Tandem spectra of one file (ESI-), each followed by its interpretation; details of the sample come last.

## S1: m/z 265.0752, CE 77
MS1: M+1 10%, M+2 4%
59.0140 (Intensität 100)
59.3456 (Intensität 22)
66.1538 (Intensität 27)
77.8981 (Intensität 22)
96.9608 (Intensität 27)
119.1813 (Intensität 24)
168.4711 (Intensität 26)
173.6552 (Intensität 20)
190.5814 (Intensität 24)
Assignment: Tentative composition C10H17O6S-. Much of the strong signal is not assigned to this ion. RT = 18.0 min

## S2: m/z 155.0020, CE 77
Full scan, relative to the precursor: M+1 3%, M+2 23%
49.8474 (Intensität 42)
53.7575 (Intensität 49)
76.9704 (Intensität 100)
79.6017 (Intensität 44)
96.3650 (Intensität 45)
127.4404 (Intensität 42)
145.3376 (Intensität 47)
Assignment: The ion is C3H7O5S-. This scan alone may not settle the call. RT = 18.1 min

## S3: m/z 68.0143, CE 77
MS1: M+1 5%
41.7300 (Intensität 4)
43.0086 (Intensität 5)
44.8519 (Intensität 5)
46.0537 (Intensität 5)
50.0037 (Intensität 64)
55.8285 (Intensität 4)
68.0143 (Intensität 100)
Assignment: C3H2NO-; most likely C3H3NO as [M-H]-. No structure assigned. RT = 18.1 min.
Peaks: 50.0037 = C3N- loss of H2O; 68.0143 = precursor
Ranked candidates for C3H3NO [M-H]-: 2-aminocycloprop-2-en-1-one, Nc1cc1=O, p=0.07; Propiolamide, C#CC(N)=O, p=0.06; 2-hydroxyprop-2-enenitrile, C=C(O)C#N, p=0.04; something else, p=0.83

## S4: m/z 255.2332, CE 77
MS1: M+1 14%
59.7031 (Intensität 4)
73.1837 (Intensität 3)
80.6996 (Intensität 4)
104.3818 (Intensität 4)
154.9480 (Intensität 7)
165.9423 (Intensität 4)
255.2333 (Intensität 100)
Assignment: The ion is C16H31O2-. This scan alone may not settle the call. RT = 18.1 min

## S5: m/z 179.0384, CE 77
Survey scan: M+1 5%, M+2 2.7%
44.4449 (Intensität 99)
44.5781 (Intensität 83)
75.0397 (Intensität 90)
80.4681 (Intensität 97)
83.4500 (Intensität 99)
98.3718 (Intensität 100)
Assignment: Tentative composition C6H11O4S-. This scan alone may not settle the call. Much of the strong signal is not assigned to this ion. RT = 18.1 min

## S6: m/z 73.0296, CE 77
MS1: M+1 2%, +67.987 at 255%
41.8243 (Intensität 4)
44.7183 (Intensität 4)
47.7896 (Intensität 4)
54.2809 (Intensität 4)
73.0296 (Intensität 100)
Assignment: Tentative composition C3H5O2-. This scan alone may not settle the call. RT = 18.0 min

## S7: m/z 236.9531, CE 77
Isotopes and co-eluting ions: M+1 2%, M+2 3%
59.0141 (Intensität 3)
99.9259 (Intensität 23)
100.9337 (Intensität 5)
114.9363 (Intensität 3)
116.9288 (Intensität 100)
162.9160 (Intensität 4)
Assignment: Likely inorganic or metal-containing ion. This scan alone may not settle the call. RT = 18.0 min

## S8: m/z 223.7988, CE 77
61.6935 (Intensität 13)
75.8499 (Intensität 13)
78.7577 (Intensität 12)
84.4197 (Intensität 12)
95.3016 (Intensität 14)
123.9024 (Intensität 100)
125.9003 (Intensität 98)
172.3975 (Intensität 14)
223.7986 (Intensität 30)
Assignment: Likely inorganic or metal-containing ion. This scan alone may not settle the call. RT = 18.1 min

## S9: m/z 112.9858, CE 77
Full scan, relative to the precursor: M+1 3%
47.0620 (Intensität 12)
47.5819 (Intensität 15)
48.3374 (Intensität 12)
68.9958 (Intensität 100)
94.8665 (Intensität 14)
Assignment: The ion is C2F3O2-. RT = 18.1 min.
Peaks: 68.9958 = CF3- loss of CO2

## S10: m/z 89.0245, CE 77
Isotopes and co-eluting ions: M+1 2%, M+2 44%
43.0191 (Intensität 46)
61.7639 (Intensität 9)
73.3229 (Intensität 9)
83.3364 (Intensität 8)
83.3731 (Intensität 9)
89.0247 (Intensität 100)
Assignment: The ion is C3H5O3-. This scan alone may not settle the call. RT = 18.1 min.
Peaks: 43.0191 = C2H3O- loss of CH2O2; 89.0247 = precursor

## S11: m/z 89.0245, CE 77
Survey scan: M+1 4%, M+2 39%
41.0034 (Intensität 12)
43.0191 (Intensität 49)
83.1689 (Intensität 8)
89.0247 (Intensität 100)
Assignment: The ion is C3H5O3-. RT = 18.0 min.
Peaks: 41.0034 = C2HO- loss of CH4O2; 43.0191 = C2H3O- loss of CH2O2; 89.0247 = precursor

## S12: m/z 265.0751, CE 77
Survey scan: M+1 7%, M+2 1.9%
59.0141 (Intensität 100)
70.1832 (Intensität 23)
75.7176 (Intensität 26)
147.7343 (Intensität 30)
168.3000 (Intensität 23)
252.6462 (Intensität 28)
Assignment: The ion is C10H17O6S-. This scan alone may not settle the call. Much of the strong signal is not assigned to this ion. RT = 17.9 min

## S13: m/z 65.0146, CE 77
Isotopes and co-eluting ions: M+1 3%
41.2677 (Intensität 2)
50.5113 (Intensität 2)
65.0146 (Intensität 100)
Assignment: The ion is C3HN2-. This scan alone may not settle the call. RT = 17.9 min

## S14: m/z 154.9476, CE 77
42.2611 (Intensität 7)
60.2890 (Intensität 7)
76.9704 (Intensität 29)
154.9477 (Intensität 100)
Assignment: Tentative composition C2H3O4S2-. This scan alone may not settle the call. The spectrum may be mixed. RT = 17.9 min.
Peaks: 76.9704 = CHO2S- loss of CH2O2S; 154.9477 = precursor

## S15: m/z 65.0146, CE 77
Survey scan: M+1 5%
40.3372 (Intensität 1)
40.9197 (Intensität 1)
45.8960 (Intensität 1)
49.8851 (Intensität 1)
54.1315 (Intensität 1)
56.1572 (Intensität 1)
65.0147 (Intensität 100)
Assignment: The ion is C3HN2-. This scan alone may not settle the call. RT = 18.1 min

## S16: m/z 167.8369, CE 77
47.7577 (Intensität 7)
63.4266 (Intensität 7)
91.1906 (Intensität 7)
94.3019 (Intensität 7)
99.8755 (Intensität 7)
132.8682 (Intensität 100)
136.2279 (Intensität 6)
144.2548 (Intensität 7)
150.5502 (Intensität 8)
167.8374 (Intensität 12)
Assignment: Likely inorganic or metal-containing ion. This scan alone may not settle the call. RT = 18.0 min

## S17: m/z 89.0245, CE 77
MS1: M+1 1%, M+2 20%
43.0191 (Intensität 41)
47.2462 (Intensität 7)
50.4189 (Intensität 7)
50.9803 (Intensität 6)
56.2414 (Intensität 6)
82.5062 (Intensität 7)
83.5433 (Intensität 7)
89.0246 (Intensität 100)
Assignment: The ion is C3H5O3-. This scan alone may not settle the call. RT = 17.9 min.
Peaks: 43.0191 = C2H3O- loss of CH2O2; 89.0246 = precursor

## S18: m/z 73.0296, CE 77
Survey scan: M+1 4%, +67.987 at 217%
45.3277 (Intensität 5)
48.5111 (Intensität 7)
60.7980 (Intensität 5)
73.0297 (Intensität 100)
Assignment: Tentative composition C3H5O2-. This scan alone may not settle the call. RT = 18.1 min

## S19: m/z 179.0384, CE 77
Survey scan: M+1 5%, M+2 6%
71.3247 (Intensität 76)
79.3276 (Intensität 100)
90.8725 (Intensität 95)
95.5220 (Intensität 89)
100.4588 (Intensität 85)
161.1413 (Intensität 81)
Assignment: Tentative composition C6H11O4S-. This scan alone may not settle the call. Much of the strong signal is not assigned to this ion. RT = 18.1 min

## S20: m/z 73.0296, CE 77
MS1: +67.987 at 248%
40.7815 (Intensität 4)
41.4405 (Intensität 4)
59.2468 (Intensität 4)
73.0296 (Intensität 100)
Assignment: The ion is C3H5O2-. This scan alone may not settle the call. RT = 18.0 min

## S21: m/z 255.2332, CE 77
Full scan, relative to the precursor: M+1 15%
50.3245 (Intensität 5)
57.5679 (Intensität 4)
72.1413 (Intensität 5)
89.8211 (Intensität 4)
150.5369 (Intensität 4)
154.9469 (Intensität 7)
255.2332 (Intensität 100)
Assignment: The ion is C16H31O2-. This scan alone may not settle the call. RT = 17.9 min

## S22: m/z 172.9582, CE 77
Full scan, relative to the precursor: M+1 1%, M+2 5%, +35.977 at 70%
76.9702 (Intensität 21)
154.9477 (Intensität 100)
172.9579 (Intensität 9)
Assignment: Tentative composition C2H5O5S2-. This scan alone may not settle the call. RT = 18.0 min.
Peaks: 76.9702 = CHO2S- loss of CH4O3S; 154.9477 = C2H3O4S2- loss of H2O; 172.9579 = precursor

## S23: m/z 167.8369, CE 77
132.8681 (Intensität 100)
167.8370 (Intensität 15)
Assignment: Likely inorganic or metal-containing ion. This scan alone may not settle the call. RT = 18.1 min

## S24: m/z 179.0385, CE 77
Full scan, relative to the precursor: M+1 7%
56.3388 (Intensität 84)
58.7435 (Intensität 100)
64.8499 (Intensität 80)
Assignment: Tentative composition C6H11O4S-. This scan alone may not settle the call. Much of the strong signal is not assigned to this ion. RT = 18.0 min

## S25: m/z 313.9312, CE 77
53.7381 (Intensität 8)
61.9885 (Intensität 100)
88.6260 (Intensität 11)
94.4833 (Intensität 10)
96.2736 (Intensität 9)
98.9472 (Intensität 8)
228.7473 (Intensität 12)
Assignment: Likely inorganic or metal-containing ion. This scan alone may not settle the call. RT = 18.1 min

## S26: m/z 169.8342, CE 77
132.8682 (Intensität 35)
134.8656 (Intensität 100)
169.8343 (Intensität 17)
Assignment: Likely inorganic or metal-containing ion. This scan alone may not settle the call. RT = 18.1 min

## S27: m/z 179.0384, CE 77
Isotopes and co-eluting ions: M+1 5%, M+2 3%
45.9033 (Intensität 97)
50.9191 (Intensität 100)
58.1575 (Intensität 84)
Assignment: Tentative composition C6H11O4S-. Another ion of the same compound would help confirm this. Much of the strong signal is not assigned to this ion. RT = 17.9 min

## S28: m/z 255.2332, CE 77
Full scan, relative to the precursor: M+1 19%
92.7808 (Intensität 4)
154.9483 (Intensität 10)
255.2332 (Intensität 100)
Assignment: The ion is C16H31O2-. This scan alone may not settle the call. RT = 18.0 min

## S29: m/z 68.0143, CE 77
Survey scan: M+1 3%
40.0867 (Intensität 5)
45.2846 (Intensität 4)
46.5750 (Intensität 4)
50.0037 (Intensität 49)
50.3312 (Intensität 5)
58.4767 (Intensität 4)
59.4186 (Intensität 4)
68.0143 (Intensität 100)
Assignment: C3H2NO-; most likely C3H3NO as [M-H]-. No structure assigned. This scan alone may not settle the call. RT = 18.0 min.
Peaks: 50.0037 = C3N- loss of H2O; 68.0143 = precursor

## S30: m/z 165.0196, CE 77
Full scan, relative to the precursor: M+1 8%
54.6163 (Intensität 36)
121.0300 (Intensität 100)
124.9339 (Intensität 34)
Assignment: C8H5O4-; most likely C8H6O4 as [M-H]-. No structure assigned. This scan alone may not settle the call. RT = 18.0 min.
Peaks: 121.0300 = C7H5O2- loss of CO2

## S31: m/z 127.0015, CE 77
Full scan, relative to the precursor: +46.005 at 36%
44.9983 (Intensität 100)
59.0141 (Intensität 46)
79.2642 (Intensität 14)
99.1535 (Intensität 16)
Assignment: Probably not a sample metabolite as such: salt cluster ion, C3H4O4Na-. RT = 18.1 min

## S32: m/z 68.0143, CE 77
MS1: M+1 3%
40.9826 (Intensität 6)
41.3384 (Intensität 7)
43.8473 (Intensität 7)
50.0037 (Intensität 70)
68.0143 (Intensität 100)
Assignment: C3H2NO-; most likely C3H3NO as [M-H]-. No structure assigned. This scan alone may not settle the call. RT = 18.0 min.
Peaks: 50.0037 = C3N- loss of H2O; 68.0143 = precursor

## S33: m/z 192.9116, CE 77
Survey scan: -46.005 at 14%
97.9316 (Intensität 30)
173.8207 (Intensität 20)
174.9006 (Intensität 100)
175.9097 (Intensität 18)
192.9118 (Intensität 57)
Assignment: Likely inorganic or metal-containing ion. This scan alone may not settle the call. RT = 18.1 min

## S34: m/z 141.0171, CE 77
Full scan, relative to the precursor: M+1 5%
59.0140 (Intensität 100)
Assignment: Tentative composition C4H6NaO4-. Another ion of the same compound would help confirm this. RT = 18.1 min.
Peaks: 59.0140 = C2H3O2- loss of C2H3NaO2

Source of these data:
Acquired on: Thermo Orbitrap Exploris 240
Preparation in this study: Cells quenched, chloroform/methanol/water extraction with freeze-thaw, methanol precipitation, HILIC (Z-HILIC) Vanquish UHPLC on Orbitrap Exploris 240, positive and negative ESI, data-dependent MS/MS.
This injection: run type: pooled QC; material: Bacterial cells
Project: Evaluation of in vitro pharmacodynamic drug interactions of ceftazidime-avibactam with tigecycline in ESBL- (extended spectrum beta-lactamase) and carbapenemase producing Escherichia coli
